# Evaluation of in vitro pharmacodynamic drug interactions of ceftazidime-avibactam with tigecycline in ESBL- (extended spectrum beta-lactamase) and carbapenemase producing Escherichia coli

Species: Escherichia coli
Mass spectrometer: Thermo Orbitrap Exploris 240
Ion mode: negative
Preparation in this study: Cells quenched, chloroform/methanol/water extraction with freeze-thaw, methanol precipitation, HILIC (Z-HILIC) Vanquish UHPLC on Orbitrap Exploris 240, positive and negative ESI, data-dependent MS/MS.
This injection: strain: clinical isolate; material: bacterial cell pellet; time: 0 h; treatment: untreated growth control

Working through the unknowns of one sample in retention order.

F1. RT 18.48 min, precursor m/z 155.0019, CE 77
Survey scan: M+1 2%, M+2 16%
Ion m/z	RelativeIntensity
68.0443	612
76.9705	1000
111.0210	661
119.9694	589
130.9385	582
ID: Ion formula probably C3H7O5S-.

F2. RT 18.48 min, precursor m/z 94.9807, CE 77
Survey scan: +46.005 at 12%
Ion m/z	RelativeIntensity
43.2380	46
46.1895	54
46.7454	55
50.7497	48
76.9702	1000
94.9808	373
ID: Precursor loses H2O to 76.9702. The ion is CH3O3S-. A better scan would help confirm this.
Structure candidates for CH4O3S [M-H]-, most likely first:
- Methanesulfonic acid, CS(=O)(=O)O, p=23%
- C=S(=O)(O)O, p=4%
- not listed, p=73%

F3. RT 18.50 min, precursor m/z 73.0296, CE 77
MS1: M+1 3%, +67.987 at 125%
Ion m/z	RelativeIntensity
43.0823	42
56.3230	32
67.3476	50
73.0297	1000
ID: Ion formula probably C3H5O2-. A better scan would help confirm this.

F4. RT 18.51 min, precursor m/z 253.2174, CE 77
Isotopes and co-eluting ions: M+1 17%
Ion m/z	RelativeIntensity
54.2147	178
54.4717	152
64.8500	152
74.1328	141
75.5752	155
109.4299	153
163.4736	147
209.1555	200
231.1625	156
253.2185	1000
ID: The ion is C16H29O2-. A better scan would help confirm this. Some main peaks are unassigned, so the spectrum may be mixed.

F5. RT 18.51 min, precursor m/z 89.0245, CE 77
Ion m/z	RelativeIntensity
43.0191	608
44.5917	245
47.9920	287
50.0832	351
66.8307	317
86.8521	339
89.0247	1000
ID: Precursor loses CH2O2 to 43.0191. The ion is C3H5O3-. A better scan would help confirm this.

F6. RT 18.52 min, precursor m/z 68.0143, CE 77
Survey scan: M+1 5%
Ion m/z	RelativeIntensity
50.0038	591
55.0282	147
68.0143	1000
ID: Precursor loses H2O to 50.0038. C3H2NO-; most likely C3H3NO as [M-H]-. No structure assigned. A better scan would help confirm this.

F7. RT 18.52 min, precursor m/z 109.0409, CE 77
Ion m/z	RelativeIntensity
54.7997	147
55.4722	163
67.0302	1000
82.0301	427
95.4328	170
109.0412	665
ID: Precursor loses HCN to 82.0301, C2H2O to 67.0302. C5H5N2O-; most likely C5H6N2O as [M-H]-. No structure assigned.
Structure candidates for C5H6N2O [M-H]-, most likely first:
- N-[(Z)-2-cyanoethenyl]acetamide, CC(=O)NC=CC#N, p=31%
- N-(1-cyanoethenyl)acetamide, C=C(C#N)NC(C)=O, p=12%
- 1-Acetylimidazole, CC(=O)n1ccnc1, p=4%
- not listed, p=53%

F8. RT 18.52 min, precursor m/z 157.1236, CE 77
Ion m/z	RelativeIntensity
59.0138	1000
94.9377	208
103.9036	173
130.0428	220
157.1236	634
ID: C9H17O2-; most likely C9H18O2 as [M-H]-. No structure assigned. The spectrum may be mixed.
Structure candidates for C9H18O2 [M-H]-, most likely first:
- Heptyl acetate, CCCCCCCOC(C)=O, p=26%
- not listed, p=74%
